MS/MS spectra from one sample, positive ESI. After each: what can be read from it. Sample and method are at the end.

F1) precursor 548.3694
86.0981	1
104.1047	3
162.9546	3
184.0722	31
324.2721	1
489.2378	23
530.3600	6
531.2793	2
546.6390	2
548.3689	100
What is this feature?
Ion formula probably C28H55NO7P+. This scan alone may not settle the call. It comes off at 110 s.
Peak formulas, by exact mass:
- 184.0722 C9H12O4+•
- 530.3600 C28H53NO6P+ (loss of H2O)
- 548.3689 precursor

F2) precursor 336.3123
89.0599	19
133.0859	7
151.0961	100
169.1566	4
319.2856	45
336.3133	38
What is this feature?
[M+NH4]+ of C18H38O4; probably Triethylene Glycol Monododecyl Ether, CCCCCCCCCCCCOCCOCCOCCO or a near isomer. It comes off at 111 s.
Chance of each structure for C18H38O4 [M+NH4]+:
- Triethylene Glycol Monododecyl Ether, CCCCCCCCCCCCOCCOCCOCCO (0.80)
- 2-[2-[2-(10-methylundecoxy)ethoxy]ethoxy]ethanol, CC(C)CCCCCCCCCOCCOCCOCCO (0.03)
- none of these (0.17)
Peak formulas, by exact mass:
- 151.0961 C6H15O4+ (loss of C12H27N)
- 319.2856 C18H39O4+ (loss of NH3)
- 336.3133 precursor

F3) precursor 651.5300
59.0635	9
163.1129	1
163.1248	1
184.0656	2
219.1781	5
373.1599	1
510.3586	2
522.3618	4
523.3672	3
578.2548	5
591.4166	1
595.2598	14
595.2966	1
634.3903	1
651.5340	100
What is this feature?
Ion formula probably C38H71N2O6+. Another ion of the same compound would help confirm this. It comes off at 116 s.

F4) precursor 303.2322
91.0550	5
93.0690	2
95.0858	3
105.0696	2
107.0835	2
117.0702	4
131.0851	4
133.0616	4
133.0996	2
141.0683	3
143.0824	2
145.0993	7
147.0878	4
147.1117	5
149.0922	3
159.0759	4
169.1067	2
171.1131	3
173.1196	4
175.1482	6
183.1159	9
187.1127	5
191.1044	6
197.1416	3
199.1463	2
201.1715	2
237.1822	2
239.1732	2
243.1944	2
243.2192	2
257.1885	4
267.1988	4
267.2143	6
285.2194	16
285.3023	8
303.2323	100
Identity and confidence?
Composition C20H31O2+; not identified further. It comes off at 119 s.

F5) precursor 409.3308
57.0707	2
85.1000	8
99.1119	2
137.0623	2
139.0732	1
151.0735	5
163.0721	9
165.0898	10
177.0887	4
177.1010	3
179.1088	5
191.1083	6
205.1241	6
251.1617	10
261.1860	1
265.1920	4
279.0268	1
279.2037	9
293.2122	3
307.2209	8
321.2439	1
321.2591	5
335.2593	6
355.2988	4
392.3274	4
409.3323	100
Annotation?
Precursor loses 3 H2O to 355.2988. Fragments with one fitting formula: 57.0707 C4H9+. No confident formula. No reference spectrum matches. It comes off at 119 s.

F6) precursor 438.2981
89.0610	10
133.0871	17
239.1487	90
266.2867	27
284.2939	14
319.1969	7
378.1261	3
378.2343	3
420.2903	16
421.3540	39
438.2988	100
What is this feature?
Composition C21H45NO6P+; not identified further. This scan alone may not settle the call. It comes off at 119 s.

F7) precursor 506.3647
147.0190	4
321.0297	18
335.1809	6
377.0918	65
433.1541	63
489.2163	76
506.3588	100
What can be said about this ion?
Ion formula probably C26H53NO6P+. Much of the strong signal is not assigned to this ion. It comes off at 120 s.

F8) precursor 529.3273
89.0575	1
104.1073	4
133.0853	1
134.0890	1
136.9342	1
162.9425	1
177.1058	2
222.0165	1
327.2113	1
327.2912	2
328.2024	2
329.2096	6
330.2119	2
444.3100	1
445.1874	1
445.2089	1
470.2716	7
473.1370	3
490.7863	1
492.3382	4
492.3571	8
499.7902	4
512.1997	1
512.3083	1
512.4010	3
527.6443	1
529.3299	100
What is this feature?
Ion formula probably C26H51NaO7P+. Another ion of the same compound would help confirm this. It comes off at 120 s.

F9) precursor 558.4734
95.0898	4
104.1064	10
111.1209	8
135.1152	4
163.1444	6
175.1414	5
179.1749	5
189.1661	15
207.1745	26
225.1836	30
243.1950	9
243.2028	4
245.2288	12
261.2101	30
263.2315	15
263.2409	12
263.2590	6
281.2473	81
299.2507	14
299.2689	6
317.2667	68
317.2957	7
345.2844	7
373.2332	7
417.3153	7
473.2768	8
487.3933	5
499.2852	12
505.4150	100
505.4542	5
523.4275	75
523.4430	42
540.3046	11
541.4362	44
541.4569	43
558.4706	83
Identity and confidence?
Ion formula probably C32H64NO6+. This scan alone may not settle the call. It comes off at 120 s.

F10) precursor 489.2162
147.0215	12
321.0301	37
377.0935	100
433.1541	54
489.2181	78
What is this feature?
Ion formula probably C23H39O7P2+. Another ion of the same compound would help confirm this. It comes off at 124 s.
Peak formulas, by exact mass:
- 147.0215 C5H8O3P+
- 321.0301 C11H15O7P2+ (loss of C12H24)
- 377.0935 C15H23O7P2+ (loss of C8H16)
- 433.1541 C19H31O7P2+ (loss of C4H8)
- 489.2181 precursor

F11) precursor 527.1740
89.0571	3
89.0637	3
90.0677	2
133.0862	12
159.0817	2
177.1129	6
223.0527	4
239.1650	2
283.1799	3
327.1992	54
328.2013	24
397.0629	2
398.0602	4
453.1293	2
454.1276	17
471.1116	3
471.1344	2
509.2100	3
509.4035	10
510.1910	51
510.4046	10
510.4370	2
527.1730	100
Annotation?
Ion formula probably C23H38KO7P2+. Another ion of the same compound would help confirm this. It comes off at 125 s.
Peak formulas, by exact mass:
- 133.0862 C6H13O3+
- 177.1129 C8H17O4+
- 239.1650 C14H23O3+
- 471.1116 C19H30KO7P2+ (loss of C4H8)
- 527.1730 precursor

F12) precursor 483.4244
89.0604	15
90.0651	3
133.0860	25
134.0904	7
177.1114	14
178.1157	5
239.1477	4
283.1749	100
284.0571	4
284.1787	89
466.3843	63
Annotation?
Fragments with one fitting formula: 133.0860 C6H13O3+, 89.0604 C4H9O2+. No confident formula. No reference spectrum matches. It comes off at 127 s.

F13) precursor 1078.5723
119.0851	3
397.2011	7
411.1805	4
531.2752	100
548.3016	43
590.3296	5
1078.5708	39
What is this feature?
Ion formula probably C66H80NO12+. Another ion of the same compound would help confirm this. Much of the strong signal is not assigned to this ion. It comes off at 129 s.

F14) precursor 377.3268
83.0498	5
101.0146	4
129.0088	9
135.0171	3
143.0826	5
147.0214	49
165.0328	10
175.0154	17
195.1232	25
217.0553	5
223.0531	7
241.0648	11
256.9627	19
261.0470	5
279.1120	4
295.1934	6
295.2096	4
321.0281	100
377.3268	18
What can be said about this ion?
Ion formula probably C21H45O5+. It comes off at 129 s.

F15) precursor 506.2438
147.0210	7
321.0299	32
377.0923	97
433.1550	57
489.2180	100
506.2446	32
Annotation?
C23H42NO7P2+; most likely C23H38O7P2 as [M+NH4]+. No structure assigned. It comes off at 130 s.
Chance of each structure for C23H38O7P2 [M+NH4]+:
- CC(C)(C)c1cc(C(C)(C)C)c(OP2OCC3(CO2)COP(=O)(O)OC3)c(C(C)(C)C)c1 (in silico) (0.18)
- none of these (0.82)
Peak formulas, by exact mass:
- 147.0210 C5H8O3P+
- 321.0299 C11H15O7P2+ (loss of C12H27N)
- 377.0923 C15H23O7P2+ (loss of C8H19N)
- 433.1550 C19H31O7P2+ (loss of C4H11N)
- 489.2180 C23H39O7P2+ (loss of NH3)
- 506.2446 precursor

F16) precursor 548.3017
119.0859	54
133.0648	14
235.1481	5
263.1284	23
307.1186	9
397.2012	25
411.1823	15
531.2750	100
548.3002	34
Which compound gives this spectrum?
C33H42NO6+; most likely C33H38O6 as [M+NH4]+. No structure assigned. It comes off at 130 s.
Peak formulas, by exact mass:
- 119.0859 C9H11+
- 133.0648 C9H9O+
- 235.1481 C18H19+
- 263.1284 C15H19O4+
- 307.1186 C16H19O6+
- 397.2012 C24H29O5+ (loss of C9H13NO)
- 411.1823 C24H27O6+ (loss of C9H15N)
- 531.2750 C33H39O6+ (loss of NH3)
- 548.3002 precursor

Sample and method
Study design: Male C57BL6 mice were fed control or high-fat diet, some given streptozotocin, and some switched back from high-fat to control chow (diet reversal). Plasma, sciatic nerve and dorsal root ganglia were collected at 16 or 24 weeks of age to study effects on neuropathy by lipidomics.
Run type: pooled QC
Data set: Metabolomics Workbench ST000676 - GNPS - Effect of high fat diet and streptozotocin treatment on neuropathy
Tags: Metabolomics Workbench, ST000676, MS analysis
